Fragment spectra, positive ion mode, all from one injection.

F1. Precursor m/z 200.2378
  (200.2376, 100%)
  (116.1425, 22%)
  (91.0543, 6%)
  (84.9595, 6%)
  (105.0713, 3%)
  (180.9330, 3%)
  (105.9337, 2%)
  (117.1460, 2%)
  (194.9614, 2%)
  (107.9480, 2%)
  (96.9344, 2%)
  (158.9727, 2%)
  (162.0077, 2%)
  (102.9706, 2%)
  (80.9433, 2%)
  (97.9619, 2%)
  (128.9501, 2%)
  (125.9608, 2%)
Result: Tentative composition C13H30N+. Retention 230 s.

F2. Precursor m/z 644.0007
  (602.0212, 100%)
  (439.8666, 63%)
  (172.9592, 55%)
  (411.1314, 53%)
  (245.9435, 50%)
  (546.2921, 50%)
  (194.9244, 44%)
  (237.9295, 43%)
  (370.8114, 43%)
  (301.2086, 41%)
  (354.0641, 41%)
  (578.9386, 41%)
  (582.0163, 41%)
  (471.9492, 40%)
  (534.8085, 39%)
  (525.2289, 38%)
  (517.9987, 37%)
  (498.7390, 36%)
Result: Reads as inorganic or metal-containing ion. Retention 231 s.

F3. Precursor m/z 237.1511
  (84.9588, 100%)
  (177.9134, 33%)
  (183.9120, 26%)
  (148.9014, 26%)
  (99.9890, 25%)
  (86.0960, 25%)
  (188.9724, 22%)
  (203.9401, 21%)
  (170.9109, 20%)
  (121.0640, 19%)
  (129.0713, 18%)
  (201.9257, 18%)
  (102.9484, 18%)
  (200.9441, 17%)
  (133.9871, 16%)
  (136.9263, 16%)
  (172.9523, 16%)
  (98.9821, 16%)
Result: No annotation. Retention 255 s.

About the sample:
MS platform: maXis
Run type: blank
Method: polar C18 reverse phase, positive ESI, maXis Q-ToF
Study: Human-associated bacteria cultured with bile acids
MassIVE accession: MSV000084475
